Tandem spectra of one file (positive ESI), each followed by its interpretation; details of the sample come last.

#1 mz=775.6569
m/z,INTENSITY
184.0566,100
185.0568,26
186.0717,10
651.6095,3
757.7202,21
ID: Ion formula probably C44H90N2O6P+. The selected precursor is its M+2 isotope peak. Observed at 1351 s.

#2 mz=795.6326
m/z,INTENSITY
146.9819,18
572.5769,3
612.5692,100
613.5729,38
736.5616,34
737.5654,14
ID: Likely formula C44H89N2O6P ([M+Na]+, ion C44H89N2NaO6P+). Observed at 1351 s.
Annotated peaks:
  146.9819: C2H5NaO4P+
  736.5616: C41H80NNaO6P+

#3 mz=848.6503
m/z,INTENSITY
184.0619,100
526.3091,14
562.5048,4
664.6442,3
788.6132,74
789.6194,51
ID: Ion formula probably C50H91NO7P+. A better scan would help confirm this. Observed at 1354 s.

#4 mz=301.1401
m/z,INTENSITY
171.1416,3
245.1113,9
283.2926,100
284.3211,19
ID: Ion formula probably C16H22NaO4+. Observed at 1363 s.

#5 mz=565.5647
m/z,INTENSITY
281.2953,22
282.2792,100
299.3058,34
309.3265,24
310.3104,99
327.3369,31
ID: Likely N-[2-(hexadecanoylamino)ethyl]octadecanamide, CCCCCCCCCCCCCCCCCC(=O)NCCNC(=O)CCCCCCCCCCCCCCC or a close isomer (C36H72N2O2, [M+H]+). Observed at 1367 s.
Ranked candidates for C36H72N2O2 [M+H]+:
  N-[2-(hexadecanoylamino)ethyl]octadecanamide, CCCCCCCCCCCCCCCCCC(=O)NCCNC(=O)CCCCCCCCCCCCCCC, p=0.73
  none of these, p=0.27
Annotated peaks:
  281.2953: C18H37N2+
  282.2792: C18H36NO+
  299.3058: C18H39N2O+
  309.3265: C20H41N2+
  310.3104: C20H40NO+
  327.3369: C20H43N2O+

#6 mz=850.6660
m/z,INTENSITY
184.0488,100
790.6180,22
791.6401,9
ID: Ion formula probably C50H93NO7P+. A better scan would help confirm this. Observed at 1372 s.

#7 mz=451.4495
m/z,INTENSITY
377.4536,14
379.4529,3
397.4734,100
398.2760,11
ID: Ion formula probably C30H59O2+. This ion alone may not settle the call. Much of the strong signal is not assigned to this ion. Observed at 1376 s.

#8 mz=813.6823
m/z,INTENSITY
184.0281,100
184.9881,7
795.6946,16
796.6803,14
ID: Likely the lipid SM 42:2;O2 (C47H93N2O6P, [M+H]+). A better scan would help confirm this. Observed at 1377 s.
Annotated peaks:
  184.0281: C8H9O3P+•

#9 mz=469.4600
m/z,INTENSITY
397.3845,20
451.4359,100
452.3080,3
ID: Composition C30H61O3+; not identified further. A better scan would help confirm this. Much of the strong signal is not assigned to this ion. Observed at 1381 s.

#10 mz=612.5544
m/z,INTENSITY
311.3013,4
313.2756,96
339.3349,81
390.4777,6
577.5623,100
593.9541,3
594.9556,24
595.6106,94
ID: Ion formula probably C37H74NO5+. Observed at 1387 s.

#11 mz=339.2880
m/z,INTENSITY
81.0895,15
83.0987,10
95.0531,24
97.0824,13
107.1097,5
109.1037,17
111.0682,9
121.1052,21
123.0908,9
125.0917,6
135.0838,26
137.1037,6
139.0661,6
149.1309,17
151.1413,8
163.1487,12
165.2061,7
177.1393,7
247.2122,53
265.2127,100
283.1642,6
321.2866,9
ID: Composition C21H39O3+; not identified further. A better scan would help confirm this. Much of the strong signal is not assigned to this ion. Observed at 1390 s.

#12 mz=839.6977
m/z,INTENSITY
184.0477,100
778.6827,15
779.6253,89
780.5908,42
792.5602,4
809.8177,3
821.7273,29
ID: Ion formula probably C49H96N2O6P+. A better scan would help confirm this. Observed at 1391 s.

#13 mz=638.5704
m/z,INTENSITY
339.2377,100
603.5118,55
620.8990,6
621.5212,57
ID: Composition C39H76NO5+; not identified further. A better scan would help confirm this. Much of the strong signal is not assigned to this ion. Observed at 1393 s.

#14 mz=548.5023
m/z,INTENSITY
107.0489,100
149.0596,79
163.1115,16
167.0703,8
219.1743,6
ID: Likely Irganox 1076, CCCCCCCCCCCCCCCCCCOC(=O)CCc1cc(C(C)(C)C)c(O)c(C(C)(C)C)c1 or a close isomer (C35H62O3, [M+NH4]+). Likely class: Fatty Acyls. Observed at 1394 s.
Ranked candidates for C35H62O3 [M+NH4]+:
  Irganox 1076, CCCCCCCCCCCCCCCCCCOC(=O)CCc1cc(C(C)(C)C)c(O)c(C(C)(C)C)c1, p=0.81
  none of these, p=0.19
Annotated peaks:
  107.0489: C7H7O+
  149.0596: C9H9O2+
  163.1115: C11H15O+
  167.0703: C9H11O3+
  219.1743: C15H23O+

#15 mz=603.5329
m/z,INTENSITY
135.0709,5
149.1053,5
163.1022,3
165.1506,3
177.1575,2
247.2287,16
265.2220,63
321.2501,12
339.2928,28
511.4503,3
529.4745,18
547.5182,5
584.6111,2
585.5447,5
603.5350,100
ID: Ion formula probably C39H71O4+. Observed at 1395 s.

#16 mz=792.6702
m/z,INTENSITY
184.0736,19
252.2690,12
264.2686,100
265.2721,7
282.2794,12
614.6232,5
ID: Likely the lipid HexCer 42:2;O2 (C48H91NO8, [M+H-H2O]+). Observed at 1402 s.
Annotated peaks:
  184.0736: C9H12O4+•
  252.2690: C17H34N+
  264.2686: C18H34N+
  282.2794: C18H36NO+
  614.6232: C42H80NO+

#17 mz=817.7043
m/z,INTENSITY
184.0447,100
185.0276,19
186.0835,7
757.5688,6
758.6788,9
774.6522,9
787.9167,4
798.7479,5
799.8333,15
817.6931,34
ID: Ion formula probably C47H96N2O6P+. The selected precursor is its M+2 isotope peak. Observed at 1405 s.

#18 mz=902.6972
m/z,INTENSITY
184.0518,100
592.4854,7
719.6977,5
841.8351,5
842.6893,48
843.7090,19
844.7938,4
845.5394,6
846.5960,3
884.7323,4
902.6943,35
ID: Tentatively the lipid PC O-44:4 (C52H98NO7P, [M+Na]+). This ion alone may not settle the call. Observed at 1408 s.
Annotated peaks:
  592.4854: C36H67NO3P+
  902.6943: C52H98NNaO7P+ (precursor)

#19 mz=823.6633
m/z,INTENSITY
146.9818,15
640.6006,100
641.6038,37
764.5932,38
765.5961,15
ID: Likely formula C46H93N2O6P ([M+Na]+, ion C46H93N2NaO6P+). Observed at 1414 s.
Annotated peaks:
  146.9818: C2H5NaO4P+
  764.5932: C43H84NNaO6P+

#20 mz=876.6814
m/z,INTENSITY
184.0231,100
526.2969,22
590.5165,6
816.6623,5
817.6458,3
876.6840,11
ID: Ion formula probably C52H95NO7P+. A better scan would help confirm this. Observed at 1415 s.

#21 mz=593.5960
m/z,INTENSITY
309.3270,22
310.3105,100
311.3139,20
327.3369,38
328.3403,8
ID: Likely CCCCCCCCCCCCCCCCCC(=O)NCCNC(=O)CCCCCCCCCCCCCCCCC or a close isomer (C38H76N2O2, [M+H]+). Observed at 1425 s.
Ranked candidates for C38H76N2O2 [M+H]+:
  CCCCCCCCCCCCCCCCCC(=O)NCCNC(=O)CCCCCCCCCCCCCCCCC, p=0.75
  none of these, p=0.25
Annotated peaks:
  309.3270: C20H41N2+
  310.3105: C20H40NO+
  327.3369: C20H43N2O+

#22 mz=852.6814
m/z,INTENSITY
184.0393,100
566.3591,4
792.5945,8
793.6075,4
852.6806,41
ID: Ion formula probably C50H95NO7P+. A better scan would help confirm this. Observed at 1427 s.
Annotated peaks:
  184.0393: C11H6NO2+
  793.6075: C47H86O7P+
  852.6806: C50H95NO7P+ (precursor)

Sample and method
Species: Homo sapiens
Study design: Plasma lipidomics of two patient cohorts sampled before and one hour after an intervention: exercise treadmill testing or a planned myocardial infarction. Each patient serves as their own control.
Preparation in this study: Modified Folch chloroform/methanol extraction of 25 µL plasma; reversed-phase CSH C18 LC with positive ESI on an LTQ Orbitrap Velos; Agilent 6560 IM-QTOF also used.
Sample: method: LC-MS positive mode, Orbitrap Velos, CSH column; material: plasma; extract: modified Folch chloroform/methanol
Project: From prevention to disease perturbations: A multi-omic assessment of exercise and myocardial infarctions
